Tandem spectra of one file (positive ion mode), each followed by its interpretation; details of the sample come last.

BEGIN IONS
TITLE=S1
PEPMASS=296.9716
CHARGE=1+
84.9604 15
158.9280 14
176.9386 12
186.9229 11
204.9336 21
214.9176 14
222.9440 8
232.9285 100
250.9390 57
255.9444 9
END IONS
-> Likely inorganic or metal-containing ion. It comes off at 13.8 min.

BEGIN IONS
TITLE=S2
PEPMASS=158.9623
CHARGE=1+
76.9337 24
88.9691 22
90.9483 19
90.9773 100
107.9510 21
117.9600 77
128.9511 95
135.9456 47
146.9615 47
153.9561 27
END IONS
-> Likely inorganic or metal-containing ion. It comes off at 13.8 min.

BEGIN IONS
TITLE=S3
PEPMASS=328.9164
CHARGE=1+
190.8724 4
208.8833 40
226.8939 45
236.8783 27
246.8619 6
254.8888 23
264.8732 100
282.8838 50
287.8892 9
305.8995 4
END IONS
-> Likely inorganic or metal-containing ion. It comes off at 13.8 min.

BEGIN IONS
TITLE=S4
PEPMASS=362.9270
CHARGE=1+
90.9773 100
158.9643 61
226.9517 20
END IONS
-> Likely inorganic or metal-containing ion. It comes off at 13.7 min.

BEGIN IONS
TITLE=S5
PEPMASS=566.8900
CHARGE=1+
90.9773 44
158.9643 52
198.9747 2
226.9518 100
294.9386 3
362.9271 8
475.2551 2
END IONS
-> Likely inorganic or metal-containing ion. It comes off at 13.7 min.

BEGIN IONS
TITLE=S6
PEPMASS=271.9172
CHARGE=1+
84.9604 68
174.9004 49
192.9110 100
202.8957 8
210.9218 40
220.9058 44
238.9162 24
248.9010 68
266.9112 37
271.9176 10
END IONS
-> Likely inorganic or metal-containing ion. It comes off at 13.8 min.

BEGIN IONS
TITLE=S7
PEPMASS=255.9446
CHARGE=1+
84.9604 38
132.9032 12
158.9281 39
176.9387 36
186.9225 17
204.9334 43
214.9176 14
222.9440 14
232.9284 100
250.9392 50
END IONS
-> Likely inorganic or metal-containing ion. It comes off at 13.8 min.

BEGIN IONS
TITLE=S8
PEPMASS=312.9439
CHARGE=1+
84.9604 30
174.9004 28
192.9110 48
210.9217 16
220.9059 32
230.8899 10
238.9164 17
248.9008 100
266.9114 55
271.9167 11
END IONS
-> Likely inorganic or metal-containing ion. It comes off at 13.8 min.

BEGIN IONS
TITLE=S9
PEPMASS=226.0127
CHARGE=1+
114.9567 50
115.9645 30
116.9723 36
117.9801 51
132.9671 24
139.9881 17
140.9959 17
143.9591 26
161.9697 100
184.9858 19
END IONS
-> Likely inorganic or metal-containing ion. It comes off at 13.8 min.

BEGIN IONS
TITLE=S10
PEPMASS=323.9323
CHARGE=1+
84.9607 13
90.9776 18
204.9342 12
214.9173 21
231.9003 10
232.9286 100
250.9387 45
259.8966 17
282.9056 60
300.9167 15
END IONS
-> Likely inorganic or metal-containing ion. It comes off at 13.8 min.

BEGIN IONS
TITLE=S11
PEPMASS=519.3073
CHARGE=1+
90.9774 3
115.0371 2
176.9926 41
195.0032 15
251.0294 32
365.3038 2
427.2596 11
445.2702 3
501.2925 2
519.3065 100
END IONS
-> C24H49NaO8P+; most likely C24H49O8P as [M+Na]+. No structure assigned. It comes off at 13.7 min.
Fragment ions: 519.3065 = C24H49NaO8P+ (precursor) | 365.3038 = C21H42NaO3+ loss of C3H7O5P | 251.0294 = C6H13NaO7P+ | 195.0032 = C3H9NaO6P+ | 176.9926 = C3H7NaO5P+ | 115.0371 = C3H8NaO3+

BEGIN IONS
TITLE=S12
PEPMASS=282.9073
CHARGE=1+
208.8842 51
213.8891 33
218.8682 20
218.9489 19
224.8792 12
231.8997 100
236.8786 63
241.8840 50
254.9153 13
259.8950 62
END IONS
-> Likely inorganic or metal-containing ion. It comes off at 13.8 min.

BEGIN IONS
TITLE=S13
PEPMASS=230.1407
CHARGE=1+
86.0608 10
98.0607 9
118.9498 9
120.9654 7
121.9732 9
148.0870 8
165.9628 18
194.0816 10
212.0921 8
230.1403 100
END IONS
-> Ion formula probably C12H16N5+. The call may need more than this one scan. It comes off at 13.8 min.

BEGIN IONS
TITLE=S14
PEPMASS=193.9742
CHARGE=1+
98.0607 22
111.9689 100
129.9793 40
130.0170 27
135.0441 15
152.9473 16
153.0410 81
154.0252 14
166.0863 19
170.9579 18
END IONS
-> Likely calcium adduct ion: CaC4H5NO4Na+. It comes off at 13.8 min.

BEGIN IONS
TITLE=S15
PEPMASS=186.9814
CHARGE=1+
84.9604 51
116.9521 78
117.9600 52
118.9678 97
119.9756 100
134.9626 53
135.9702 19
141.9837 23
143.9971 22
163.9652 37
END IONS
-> Likely inorganic or metal-containing ion. It comes off at 13.8 min.

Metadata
Species: Mus musculus
Mass spectrometer: Q Exactive
Study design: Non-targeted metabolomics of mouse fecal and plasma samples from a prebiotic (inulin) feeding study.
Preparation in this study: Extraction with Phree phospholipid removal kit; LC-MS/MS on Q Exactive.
Treatment: inulin prebiotic
Material: feces
Extract: Phree phospholipid removal kit
Data set: Plasma and Fecal Samples
Tags: metabolomics, plasma
